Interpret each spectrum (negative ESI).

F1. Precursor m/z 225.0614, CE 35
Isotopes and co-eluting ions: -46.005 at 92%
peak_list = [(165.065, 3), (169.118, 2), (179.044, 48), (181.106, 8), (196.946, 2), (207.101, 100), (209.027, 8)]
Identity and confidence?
Ion formula C7H13O8-; adduct and structure open. A better scan would help confirm this. Some main peaks are unassigned, so the spectrum may be mixed. Retention 4316 s.

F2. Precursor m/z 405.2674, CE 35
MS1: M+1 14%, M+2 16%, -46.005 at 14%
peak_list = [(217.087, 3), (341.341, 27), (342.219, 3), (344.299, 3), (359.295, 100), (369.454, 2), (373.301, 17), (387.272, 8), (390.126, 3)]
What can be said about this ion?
Candidate ion formulas, none certain: C22H37N4OS-, score 0.37. Retention 4321 s.

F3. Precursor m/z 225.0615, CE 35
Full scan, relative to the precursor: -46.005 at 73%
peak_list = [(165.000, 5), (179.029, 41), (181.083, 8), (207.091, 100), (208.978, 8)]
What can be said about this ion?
Ion formula C7H13O8-; adduct and structure open. A better scan would help confirm this. Some main peaks are unassigned, so the spectrum may be mixed. Retention 4328 s.

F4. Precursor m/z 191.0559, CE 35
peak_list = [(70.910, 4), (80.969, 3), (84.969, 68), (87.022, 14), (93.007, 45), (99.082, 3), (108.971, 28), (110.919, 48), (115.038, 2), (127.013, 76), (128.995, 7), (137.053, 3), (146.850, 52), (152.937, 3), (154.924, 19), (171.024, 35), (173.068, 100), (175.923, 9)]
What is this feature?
Best ion formula, uncertain: C7H11O6-. Some main peaks are unassigned, so the spectrum may be mixed. The spectrum may be mixed. Retention 4331 s.

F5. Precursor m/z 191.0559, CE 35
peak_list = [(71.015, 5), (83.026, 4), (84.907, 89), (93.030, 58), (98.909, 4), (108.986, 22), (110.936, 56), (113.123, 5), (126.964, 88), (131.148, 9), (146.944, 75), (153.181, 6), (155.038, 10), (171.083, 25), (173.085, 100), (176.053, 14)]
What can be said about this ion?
Likely formula C7H12O6 ([M-H]-, ion C7H11O6-). Some main peaks are unassigned, so the spectrum may be mixed. Retention 4336 s.

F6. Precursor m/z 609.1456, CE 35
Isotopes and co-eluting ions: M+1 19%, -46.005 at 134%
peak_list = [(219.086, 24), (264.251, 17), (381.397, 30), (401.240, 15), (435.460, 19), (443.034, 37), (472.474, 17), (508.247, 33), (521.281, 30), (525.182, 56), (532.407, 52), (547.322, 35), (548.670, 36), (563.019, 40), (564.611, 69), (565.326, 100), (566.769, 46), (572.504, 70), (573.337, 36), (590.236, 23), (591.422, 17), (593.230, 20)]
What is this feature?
Best ion formula, uncertain: C27H29O16-. Some main peaks are unassigned, so the spectrum may be mixed. Retention 4336 s.

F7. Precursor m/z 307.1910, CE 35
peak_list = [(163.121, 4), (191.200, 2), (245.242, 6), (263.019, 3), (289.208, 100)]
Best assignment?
Best ion formula, uncertain: C18H27O4-. Some main peaks are unassigned, so the spectrum may be mixed. Retention 4337 s.

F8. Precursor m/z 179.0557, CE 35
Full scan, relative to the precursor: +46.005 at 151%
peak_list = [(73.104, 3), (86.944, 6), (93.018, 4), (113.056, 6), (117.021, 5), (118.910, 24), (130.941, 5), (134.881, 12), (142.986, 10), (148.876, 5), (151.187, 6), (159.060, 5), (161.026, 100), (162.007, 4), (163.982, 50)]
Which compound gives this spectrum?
Ion formula C6H11O6-; adduct and structure open. A better scan would help confirm this. Some main peaks are unassigned, so the spectrum may be mixed. Retention 4339 s.

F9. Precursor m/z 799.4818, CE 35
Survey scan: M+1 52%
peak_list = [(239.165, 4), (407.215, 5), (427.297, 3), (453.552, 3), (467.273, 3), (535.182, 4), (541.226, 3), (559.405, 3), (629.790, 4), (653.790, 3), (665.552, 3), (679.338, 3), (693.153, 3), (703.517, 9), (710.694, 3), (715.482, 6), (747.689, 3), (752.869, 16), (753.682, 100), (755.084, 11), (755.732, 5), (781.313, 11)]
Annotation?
Best ion formula, uncertain: C42H71O14-. A better scan would help confirm this. Some main peaks are unassigned, so the spectrum may be mixed. Retention 4345 s.

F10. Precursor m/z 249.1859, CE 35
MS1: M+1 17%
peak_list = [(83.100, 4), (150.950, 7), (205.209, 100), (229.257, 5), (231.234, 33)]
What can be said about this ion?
Best ion formula, uncertain: C16H25O2-. A better scan would help confirm this. Some main peaks are unassigned, so the spectrum may be mixed. Retention 4363 s.

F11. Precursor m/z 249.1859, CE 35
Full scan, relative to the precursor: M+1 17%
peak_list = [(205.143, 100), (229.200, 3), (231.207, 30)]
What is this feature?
Best ion formula, uncertain: C16H25O2-. Some main peaks are unassigned, so the spectrum may be mixed. Retention 4365 s.

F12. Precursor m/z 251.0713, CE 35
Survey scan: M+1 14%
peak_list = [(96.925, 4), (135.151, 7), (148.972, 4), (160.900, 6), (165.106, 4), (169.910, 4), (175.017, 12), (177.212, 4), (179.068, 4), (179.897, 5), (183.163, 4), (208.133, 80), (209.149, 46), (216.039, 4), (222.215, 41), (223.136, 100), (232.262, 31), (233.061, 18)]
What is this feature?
Best ion formula, uncertain: C16H11O3-. Retention 4366 s.

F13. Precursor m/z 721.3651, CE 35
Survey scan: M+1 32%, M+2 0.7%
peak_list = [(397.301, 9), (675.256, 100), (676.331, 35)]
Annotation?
Best ion formula, uncertain: C34H57O16-. A better scan would help confirm this. Some main peaks are unassigned, so the spectrum may be mixed. Retention 4371 s.

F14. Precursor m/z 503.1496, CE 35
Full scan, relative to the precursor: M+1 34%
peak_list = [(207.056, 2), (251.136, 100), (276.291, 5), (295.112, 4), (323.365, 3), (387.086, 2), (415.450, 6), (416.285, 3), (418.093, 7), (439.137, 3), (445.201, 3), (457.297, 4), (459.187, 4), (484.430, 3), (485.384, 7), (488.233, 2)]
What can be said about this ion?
No annotation. Retention 4373 s.

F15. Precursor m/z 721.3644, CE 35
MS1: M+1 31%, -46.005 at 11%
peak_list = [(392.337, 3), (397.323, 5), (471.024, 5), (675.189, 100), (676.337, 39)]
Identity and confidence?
Best ion formula, uncertain: C34H57O16-. A better scan would help confirm this. Some main peaks are unassigned, so the spectrum may be mixed. Retention 4374 s.

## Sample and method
Listed for the study as a whole: Petroselinum crispum, blank sample
Instrument: LTQ-FT (Thermo Fisher Scientific)
This injection: tissue: shoot; cultivar: Paramount; organism: Petroselinum crispum; treatment: cultivation shelf grown, 15N labeled
Dataset: LC-MS analysis of parsley
Accession: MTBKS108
